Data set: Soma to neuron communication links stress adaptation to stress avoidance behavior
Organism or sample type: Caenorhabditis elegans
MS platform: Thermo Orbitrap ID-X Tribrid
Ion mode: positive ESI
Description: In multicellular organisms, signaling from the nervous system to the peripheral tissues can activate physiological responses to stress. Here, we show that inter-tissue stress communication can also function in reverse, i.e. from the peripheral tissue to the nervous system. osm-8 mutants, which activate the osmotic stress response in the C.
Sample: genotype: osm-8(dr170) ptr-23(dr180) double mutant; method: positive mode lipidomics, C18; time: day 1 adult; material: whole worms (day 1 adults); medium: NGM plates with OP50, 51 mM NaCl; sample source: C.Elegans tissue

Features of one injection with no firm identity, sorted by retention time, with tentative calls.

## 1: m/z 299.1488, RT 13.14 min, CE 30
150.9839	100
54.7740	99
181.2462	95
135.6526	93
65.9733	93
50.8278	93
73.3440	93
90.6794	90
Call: Tentative composition C15H23O6+. Another ion of the same compound would help confirm this. Much of the strong signal is not assigned to this ion. The spectrum may be mixed.

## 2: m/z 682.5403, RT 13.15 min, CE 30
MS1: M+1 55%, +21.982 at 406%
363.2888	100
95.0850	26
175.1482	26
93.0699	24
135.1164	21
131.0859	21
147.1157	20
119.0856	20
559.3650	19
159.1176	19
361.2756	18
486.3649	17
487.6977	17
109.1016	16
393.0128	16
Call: Tentative composition C43H72NO5+.
Peaks:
- m/z 363.2888 C23H39O3+
- m/z 361.2756 C26H35N+•
- m/z 175.1482 C13H19+
- m/z 147.1157 C11H15+
- m/z 135.1164 C10H15+
- m/z 131.0859 C10H11+
- m/z 119.0856 C9H11+
- m/z 109.1016 C8H13+
- m/z 95.0850 C7H11+
- m/z 93.0699 C7H9+

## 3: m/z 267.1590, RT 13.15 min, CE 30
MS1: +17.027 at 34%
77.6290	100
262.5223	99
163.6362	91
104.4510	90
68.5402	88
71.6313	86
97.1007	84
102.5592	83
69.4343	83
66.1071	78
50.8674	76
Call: Tentative composition C15H23O4+. This scan alone may not settle the call. Much of the strong signal is not assigned to this ion.

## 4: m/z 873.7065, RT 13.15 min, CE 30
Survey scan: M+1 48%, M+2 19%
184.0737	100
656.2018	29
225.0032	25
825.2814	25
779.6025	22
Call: Tentative composition C49H98N2O8P+. This scan alone may not settle the call.

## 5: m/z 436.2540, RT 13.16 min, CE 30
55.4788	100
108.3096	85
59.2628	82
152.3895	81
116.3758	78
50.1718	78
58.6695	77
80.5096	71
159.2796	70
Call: Tentative composition C20H38NO9+. Another ion of the same compound would help confirm this. Much of the strong signal is not assigned to this ion. The spectrum may be mixed.

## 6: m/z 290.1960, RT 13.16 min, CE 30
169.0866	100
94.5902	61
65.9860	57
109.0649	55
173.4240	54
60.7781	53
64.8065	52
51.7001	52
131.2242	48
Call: Tentative composition C14H28NO5+. This scan alone may not settle the call. Much of the strong signal is not assigned to this ion. The spectrum may be mixed.

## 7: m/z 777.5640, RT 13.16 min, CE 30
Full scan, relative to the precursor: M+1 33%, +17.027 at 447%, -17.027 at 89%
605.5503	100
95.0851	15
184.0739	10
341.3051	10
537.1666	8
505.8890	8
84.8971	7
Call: Tentative composition C42H82O10P+. Class: Glycerophospholipids. Estimated probability 0.85.
Peaks:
- m/z 605.5503 C39H73O4+
- m/z 341.3051 C21H41O3+
- m/z 95.0851 C7H11+

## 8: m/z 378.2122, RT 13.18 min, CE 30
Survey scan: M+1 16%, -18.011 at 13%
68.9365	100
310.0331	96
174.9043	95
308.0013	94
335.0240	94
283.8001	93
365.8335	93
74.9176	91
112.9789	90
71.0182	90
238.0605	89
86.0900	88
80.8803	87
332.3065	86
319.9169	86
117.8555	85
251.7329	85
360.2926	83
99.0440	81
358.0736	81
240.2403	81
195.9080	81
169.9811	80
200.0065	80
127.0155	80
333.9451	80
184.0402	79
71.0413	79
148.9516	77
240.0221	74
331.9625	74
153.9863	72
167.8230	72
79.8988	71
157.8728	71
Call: Ion formula C17H32NO8+; adduct and structure open. This scan alone may not settle the call. Much of the strong signal is not assigned to this ion.
